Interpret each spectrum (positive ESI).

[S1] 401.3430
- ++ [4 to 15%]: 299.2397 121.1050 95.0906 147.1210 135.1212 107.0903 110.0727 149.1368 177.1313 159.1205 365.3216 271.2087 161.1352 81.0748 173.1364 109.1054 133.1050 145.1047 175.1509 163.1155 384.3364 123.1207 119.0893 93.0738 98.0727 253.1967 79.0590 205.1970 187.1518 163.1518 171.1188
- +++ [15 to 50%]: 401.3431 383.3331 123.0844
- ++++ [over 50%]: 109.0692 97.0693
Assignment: C27H45O2+; most likely C27H44O2 as [M+H]+. No structure assigned. Some main peaks are unassigned, so the spectrum may be mixed. RT 8.2 min.

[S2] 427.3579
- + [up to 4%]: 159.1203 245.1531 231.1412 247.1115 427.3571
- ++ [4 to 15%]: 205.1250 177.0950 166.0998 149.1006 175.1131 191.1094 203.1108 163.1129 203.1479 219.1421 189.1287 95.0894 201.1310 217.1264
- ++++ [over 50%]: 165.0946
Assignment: Composition C29H47O2+; not identified further. This scan alone may not settle the call. Some main peaks are unassigned, so the spectrum may be mixed. RT 8.3 min.

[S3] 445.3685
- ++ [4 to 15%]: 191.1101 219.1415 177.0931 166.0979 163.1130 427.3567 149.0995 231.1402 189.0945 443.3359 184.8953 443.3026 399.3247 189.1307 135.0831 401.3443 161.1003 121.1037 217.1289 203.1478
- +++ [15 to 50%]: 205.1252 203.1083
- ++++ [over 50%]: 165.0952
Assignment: Composition C29H49O3+; not identified further. This scan alone may not settle the call. Some main peaks are unassigned, so the spectrum may be mixed. RT 8.3 min.

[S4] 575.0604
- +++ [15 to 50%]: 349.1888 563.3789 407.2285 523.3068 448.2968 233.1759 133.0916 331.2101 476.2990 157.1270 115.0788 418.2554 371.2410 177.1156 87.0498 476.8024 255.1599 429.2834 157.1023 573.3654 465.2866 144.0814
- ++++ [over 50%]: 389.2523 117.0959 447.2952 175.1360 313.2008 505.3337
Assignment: No confident match or formula. RT 8.7 min.

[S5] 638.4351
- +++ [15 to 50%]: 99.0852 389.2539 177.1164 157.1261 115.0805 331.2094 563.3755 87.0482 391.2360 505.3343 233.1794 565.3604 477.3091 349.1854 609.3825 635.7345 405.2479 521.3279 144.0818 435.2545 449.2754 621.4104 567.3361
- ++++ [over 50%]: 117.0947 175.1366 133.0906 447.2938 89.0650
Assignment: Mass differences fit NH3 to 621.4104. RT 8.8 min.

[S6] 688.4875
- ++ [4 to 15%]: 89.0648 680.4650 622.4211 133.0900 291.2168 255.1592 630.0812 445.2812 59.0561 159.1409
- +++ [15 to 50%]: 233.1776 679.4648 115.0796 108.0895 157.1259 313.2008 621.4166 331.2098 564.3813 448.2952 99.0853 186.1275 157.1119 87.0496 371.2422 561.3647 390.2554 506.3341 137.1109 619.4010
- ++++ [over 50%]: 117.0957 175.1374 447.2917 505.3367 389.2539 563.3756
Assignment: Ion formula probably C33H70NO13+. The call may need more than this one scan. Some main peaks are unassigned, so the spectrum may be mixed. RT 9.0 min.

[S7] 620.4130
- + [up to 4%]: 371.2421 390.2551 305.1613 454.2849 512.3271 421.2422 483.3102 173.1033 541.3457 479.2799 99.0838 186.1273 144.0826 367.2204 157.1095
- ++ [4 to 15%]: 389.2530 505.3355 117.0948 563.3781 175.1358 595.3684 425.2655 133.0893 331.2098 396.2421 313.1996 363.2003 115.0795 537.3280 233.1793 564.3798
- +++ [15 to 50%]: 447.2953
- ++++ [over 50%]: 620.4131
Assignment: No confident match or formula. RT 9.3 min.

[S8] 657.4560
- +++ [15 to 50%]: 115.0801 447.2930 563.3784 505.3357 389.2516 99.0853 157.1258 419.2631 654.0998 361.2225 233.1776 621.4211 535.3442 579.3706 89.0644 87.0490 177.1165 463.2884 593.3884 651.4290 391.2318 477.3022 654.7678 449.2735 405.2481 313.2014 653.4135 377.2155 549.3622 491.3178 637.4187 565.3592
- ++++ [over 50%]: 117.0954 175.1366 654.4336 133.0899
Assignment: Ion formula probably C34H66NaO10+. The call may need more than this one scan. Some main peaks are unassigned, so the spectrum may be mixed. RT 9.6 min.

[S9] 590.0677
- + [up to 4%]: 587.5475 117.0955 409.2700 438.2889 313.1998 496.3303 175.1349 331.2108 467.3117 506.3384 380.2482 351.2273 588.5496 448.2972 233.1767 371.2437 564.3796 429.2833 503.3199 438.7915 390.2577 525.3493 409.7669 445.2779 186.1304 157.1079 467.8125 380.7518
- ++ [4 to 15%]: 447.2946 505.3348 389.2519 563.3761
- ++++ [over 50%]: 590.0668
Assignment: Likely inorganic or metal-containing ion. This scan alone may not settle the call. (p = 0.78). RT 10.1 min.

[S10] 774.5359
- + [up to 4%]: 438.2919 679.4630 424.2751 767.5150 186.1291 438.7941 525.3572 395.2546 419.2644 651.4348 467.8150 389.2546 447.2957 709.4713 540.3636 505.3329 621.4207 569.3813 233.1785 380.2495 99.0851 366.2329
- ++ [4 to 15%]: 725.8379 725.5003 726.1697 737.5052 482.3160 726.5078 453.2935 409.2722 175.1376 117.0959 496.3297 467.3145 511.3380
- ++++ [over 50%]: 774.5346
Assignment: Not annotated. RT 11.8 min.

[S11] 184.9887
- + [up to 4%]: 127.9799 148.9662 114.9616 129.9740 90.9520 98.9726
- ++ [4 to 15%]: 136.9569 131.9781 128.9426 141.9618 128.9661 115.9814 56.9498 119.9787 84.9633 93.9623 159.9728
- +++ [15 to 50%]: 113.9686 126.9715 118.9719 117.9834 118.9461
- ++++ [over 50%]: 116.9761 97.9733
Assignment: Likely inorganic or metal-containing ion. (p = 0.80). RT 12.5 min.

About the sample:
Species: Mus musculus
Mass spectrometer: impact
Sample metadata: latitude and longitude as deposited: 32.84 N, 117.26 W; treatment: uninfected control; extract: 50% methanol; health: healthy; material: feces; method: LC-MS C18 positive ESI, maXis Impact; infection phase: post; time: day 3 post-infection
Tags: Chagas, fecal, Trypanosoma cruzi
